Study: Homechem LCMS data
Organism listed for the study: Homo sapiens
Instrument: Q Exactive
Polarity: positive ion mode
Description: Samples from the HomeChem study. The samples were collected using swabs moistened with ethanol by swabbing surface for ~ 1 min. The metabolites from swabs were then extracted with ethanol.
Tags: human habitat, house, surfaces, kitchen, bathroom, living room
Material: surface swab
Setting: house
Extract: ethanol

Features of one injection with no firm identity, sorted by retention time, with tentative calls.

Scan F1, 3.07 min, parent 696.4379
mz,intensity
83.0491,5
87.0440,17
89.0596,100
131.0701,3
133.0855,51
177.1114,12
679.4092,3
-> [M+NH4]+ of C30H62O16, probably HO-PEG15-OH, OCCOCCOCCOCCOCCOCCOCCOCCOCCOCCOCCOCCOCCOCCOCCO. Likely class: Organooxygen compounds. (p = 0.89).
Annotated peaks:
- m/z 177.1114 C8H17O4+ (*CCOCCOCCOCCO)
- m/z 133.0855 C6H13O3+ (*CCOCCOCCO)
- m/z 89.0596 C4H9O2+ (*CCOCCO)
- m/z 87.0440 C4H7O2+
- m/z 83.0491 C5H7O+
Candidates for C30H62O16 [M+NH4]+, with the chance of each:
- HO-PEG15-OH, OCCOCCOCCOCCOCCOCCOCCOCCOCCOCCOCCOCCOCCOCCOCCO, p=0.89
- not listed, p=0.11

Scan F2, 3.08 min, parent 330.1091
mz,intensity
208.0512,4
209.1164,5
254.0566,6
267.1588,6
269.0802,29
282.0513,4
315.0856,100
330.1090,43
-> Reads as metal adduct ion. (p = 0.59)

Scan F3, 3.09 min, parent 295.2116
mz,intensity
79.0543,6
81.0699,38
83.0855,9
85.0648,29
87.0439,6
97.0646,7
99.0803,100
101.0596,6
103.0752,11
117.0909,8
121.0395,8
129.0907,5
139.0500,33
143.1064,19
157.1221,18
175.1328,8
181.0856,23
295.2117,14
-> Tentative composition C14H31O6+. This scan alone may not settle the call. (p = 0.62).
Annotated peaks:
- m/z 295.2117 C14H31O6+ (precursor)
- m/z 175.1328 C9H19O3+ (C5H12O3 lost)
- m/z 157.1221 C9H17O2+ (C5H14O4 lost)
- m/z 143.1064 C8H15O2+ (C6H16O4 lost)
- m/z 129.0907 C7H13O2+ (C7H18O4 lost)
- m/z 117.0909 C6H13O2+ (C8H18O4 lost)
- m/z 103.0752 C5H11O2+ (C9H20O4 lost)
- m/z 101.0596 C5H9O2+ (C9H22O4 lost)
- m/z 99.0803 C6H11O+ (C8H20O5 lost)
- m/z 97.0646 C6H9O+ (C8H22O5 lost)
- m/z 87.0439 C4H7O2+
- m/z 85.0648 C5H9O+
- m/z 83.0855 C6H11+
- m/z 81.0699 C6H9+
- m/z 79.0543 C6H7+

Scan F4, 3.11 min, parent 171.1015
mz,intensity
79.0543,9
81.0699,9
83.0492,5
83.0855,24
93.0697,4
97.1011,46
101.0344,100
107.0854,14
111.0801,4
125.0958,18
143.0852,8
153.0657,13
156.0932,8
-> Ion formula C9H15O3+; adduct and structure open.

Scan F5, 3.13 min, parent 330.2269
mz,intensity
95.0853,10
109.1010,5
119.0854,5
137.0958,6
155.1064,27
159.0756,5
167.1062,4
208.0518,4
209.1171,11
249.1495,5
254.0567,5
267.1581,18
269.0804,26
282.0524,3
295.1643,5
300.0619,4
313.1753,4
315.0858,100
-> Ion formula C17H32NO5+; adduct and structure open. This scan alone may not settle the call. Much of the strong signal is not assigned to this ion.

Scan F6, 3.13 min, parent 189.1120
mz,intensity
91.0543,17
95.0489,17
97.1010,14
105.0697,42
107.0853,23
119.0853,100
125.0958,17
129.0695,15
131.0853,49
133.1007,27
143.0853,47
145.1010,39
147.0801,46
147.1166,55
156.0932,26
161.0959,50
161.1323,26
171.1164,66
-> Likely formula C9H16O4 ([M+H]+, ion C9H17O4+).

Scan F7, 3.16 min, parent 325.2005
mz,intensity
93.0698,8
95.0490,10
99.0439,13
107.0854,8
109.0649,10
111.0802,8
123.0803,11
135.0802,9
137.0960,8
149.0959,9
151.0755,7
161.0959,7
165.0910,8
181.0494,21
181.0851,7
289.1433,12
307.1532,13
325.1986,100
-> Likely formula C18H28O5 ([M+H]+, ion C18H29O5+). This scan alone may not settle the call. (p = 0.82).
Annotated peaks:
- m/z 325.1986 C18H29O5+ (precursor)
- m/z 181.0851 C10H13O3+ (C8H16O2 lost)
- m/z 181.0494 C9H9O4+ (C9H20O lost)
- m/z 165.0910 C10H13O2+ (C8H16O3 lost)
- m/z 161.0959 C11H13O+ (C7H16O4 lost)
- m/z 151.0755 C9H11O2+ (C9H18O3 lost)
- m/z 149.0959 C10H13O+ (C8H16O4 lost)
- m/z 137.0960 C9H13O+ (C9H16O4 lost)
- m/z 123.0803 C8H11O+
- m/z 111.0802 C7H11O+
- m/z 109.0649 C7H9O+
- m/z 107.0854 C8H11+
- m/z 99.0439 C5H7O2+
- m/z 95.0490 C6H7O+
- m/z 93.0698 C7H9+

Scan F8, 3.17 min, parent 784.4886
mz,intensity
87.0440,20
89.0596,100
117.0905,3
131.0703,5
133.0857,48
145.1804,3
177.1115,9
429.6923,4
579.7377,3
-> [M+NH4]+ of C34H70O18, probably HO-PEG17-OH, OCCOCCOCCOCCOCCOCCOCCOCCOCCOCCOCCOCCOCCOCCOCCOCCOCCO. Likely class: Organooxygen compounds. (p = 0.87).
Annotated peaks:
- m/z 177.1115 C8H17O4+ (*CCOCCOCCOCCO)
- m/z 133.0857 C6H13O3+ (*CCOCCOCCO)
- m/z 131.0703 C6H11O3+
- m/z 89.0596 C4H9O2+ (*CCOCCO)
- m/z 87.0440 C4H7O2+
Candidates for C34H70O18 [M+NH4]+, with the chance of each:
- HO-PEG17-OH, OCCOCCOCCOCCOCCOCCOCCOCCOCCOCCOCCOCCOCCOCCOCCOCCOCCO, p=0.87
- not listed, p=0.13

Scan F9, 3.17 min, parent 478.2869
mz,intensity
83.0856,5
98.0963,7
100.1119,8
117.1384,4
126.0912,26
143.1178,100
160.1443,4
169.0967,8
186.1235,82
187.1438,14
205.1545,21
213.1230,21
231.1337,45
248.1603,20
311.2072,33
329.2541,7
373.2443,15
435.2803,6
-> Likely formula C20H39N5O8 ([M+H]+, ion C20H40N5O8+). (p = 0.73).
Annotated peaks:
- m/z 435.2803 C19H39N4O7+ (HNCO lost)
- m/z 373.2443 C17H33N4O5+ (C3H7NO3 lost)
- m/z 329.2541 C16H33N4O3+ (C4H7NO5 lost)
- m/z 248.1603 C10H22N3O4+
- m/z 231.1337 C10H19N2O4+
- m/z 213.1230 C10H17N2O3+
- m/z 205.1545 C9H21N2O3+
- m/z 187.1438 C9H19N2O2+
- m/z 186.1235 C8H16N3O2+
- m/z 169.0967 C8H13N2O2+
- m/z 143.1178 C7H15N2O+
- m/z 126.0912 C7H12NO+
- m/z 117.1384 C6H17N2+
- m/z 100.1119 C6H14N+
- m/z 98.0963 C6H12N+
- m/z 83.0856 C6H11+

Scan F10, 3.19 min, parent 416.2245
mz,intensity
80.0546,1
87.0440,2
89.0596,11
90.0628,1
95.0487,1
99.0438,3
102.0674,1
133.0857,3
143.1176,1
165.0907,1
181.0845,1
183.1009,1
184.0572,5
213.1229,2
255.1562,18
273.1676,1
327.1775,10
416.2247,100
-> Tentative composition C18H35NNaO8+. This ion alone may not settle the call. (p = 0.59).
Annotated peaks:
- m/z 416.2247 C18H35NNaO8+ (precursor)
- m/z 327.1775 C15H28NaO6+ (C3H7NO2 lost)
- m/z 273.1676 C12H26NaO5+ (C6H9NO3 lost)
- m/z 255.1562 C12H24NaO4+ (C6H11NO4 lost)
- m/z 184.0572 C6H11NNaO4+
- m/z 183.1009 C10H15O3+
- m/z 165.0907 C10H13O2+
- m/z 133.0857 C6H13O3+
- m/z 99.0438 C5H7O2+
- m/z 95.0487 C6H7O+
- m/z 89.0596 C4H9O2+
- m/z 87.0440 C4H7O2+

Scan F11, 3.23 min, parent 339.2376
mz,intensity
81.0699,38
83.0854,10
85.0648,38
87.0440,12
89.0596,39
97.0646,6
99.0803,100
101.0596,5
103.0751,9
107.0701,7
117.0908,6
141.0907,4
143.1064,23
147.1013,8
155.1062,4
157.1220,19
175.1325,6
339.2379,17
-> Likely formula C16H34O7 ([M+H]+, ion C16H35O7+). This scan alone may not settle the call. (p = 0.82).
Annotated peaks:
- m/z 339.2379 C16H35O7+ (precursor)
- m/z 175.1325 C9H19O3+ (C7H16O4 lost)
- m/z 157.1220 C9H17O2+ (C7H18O5 lost)
- m/z 155.1062 C9H15O2+ (C7H20O5 lost)
- m/z 147.1013 C7H15O3+ (C9H20O4 lost)
- m/z 143.1064 C8H15O2+ (C8H20O5 lost)
- m/z 141.0907 C8H13O2+ (C8H22O5 lost)
- m/z 117.0908 C6H13O2+
- m/z 107.0701 C4H11O3+
- m/z 103.0751 C5H11O2+
- m/z 101.0596 C5H9O2+
- m/z 99.0803 C6H11O+
- m/z 97.0646 C6H9O+
- m/z 89.0596 C4H9O2+
- m/z 87.0440 C4H7O2+
- m/z 85.0648 C5H9O+
- m/z 83.0854 C6H11+
- m/z 81.0699 C6H9+

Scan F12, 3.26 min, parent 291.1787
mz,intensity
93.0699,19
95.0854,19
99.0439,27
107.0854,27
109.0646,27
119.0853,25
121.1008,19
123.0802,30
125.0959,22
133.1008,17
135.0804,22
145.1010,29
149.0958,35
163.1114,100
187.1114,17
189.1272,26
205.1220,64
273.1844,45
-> Likely formula C14H26O6 ([M+H]+, ion C14H27O6+). This scan alone may not settle the call. (p = 0.84).
Annotated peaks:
- m/z 205.1220 C13H17O2+ (CH10O4 lost)
- m/z 189.1272 C13H17O+ (CH10O5 lost)
- m/z 187.1114 C13H15O+ (CH12O5 lost)
- m/z 163.1114 C11H15O+ (C3H12O5 lost)
- m/z 149.0958 C10H13O+ (C4H14O5 lost)
- m/z 145.1010 C11H13+ (C3H14O6 lost)
- m/z 133.1008 C10H13+ (C4H14O6 lost)
- m/z 123.0802 C8H11O+ (C6H16O5 lost)
- m/z 121.1008 C9H13+ (C5H14O6 lost)
- m/z 119.0853 C9H11+ (C5H16O6 lost)
- m/z 109.0646 C7H9O+ (C7H18O5 lost)
- m/z 107.0854 C8H11+ (C6H16O6 lost)
- m/z 99.0439 C5H7O2+ (C9H20O4 lost)
- m/z 95.0854 C7H11+ (C7H16O6 lost)
- m/z 93.0699 C7H9+ (C7H18O6 lost)

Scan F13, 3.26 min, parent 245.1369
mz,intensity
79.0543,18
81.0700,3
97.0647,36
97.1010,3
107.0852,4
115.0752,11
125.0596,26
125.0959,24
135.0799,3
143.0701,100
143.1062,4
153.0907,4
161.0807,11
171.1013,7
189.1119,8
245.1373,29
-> Tentative composition C12H21O5+. This ion alone may not settle the call. (p = 0.66).
Annotated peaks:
- m/z 245.1373 C12H21O5+ (precursor)
- m/z 189.1119 C9H17O4+ (C3H4O lost)
- m/z 171.1013 C9H15O3+ (C3H6O2 lost)
- m/z 161.0807 C7H13O4+ (C5H8O lost)
- m/z 153.0907 C9H13O2+ (C3H8O3 lost)
- m/z 143.1062 C8H15O2+ (C4H6O3 lost)
- m/z 143.0701 C7H11O3+ (C5H10O2 lost)
- m/z 125.0596 C7H9O2+ (C5H12O3 lost)
- m/z 115.0752 C6H11O2+ (C6H10O3 lost)
- m/z 97.0647 C6H9O+ (C6H12O4 lost)
- m/z 79.0543 C6H7+ (C6H14O5 lost)

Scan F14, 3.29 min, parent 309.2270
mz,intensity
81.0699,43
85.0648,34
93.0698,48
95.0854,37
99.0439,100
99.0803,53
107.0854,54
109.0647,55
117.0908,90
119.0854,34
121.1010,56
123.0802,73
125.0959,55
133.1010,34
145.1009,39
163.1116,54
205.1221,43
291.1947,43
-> Likely formula C15H32O6 ([M+H]+, ion C15H33O6+). This scan alone may not settle the call. (p = 0.90).
Annotated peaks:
- m/z 163.1116 C11H15O+ (C4H18O5 lost)
- m/z 145.1009 C11H13+ (C4H20O6 lost)
- m/z 133.1010 C10H13+ (C5H20O6 lost)
- m/z 123.0802 C8H11O+ (C7H22O5 lost)
- m/z 121.1010 C9H13+ (C6H20O6 lost)
- m/z 119.0854 C9H11+ (C6H22O6 lost)
- m/z 117.0908 C6H13O2+ (C9H20O4 lost)
- m/z 109.0647 C7H9O+
- m/z 107.0854 C8H11+
- m/z 99.0803 C6H11O+
- m/z 99.0439 C5H7O2+
- m/z 95.0854 C7H11+
- m/z 93.0698 C7H9+
- m/z 85.0648 C5H9O+
- m/z 81.0699 C6H9+

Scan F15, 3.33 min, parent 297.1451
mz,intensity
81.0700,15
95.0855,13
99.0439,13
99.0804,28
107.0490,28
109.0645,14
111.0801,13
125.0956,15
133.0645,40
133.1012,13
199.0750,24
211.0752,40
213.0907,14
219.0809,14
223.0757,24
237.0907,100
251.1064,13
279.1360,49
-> Small ions: 133.1012 C10H13+, 111.0801 C7H11O+, 109.0645 C7H9O+, 107.0490 C7H7O+, 99.0804 C6H11O+, 99.0439 C5H7O2+, 95.0855 C7H11+, 81.0700 C6H9+. Formula: undetermined. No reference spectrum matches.
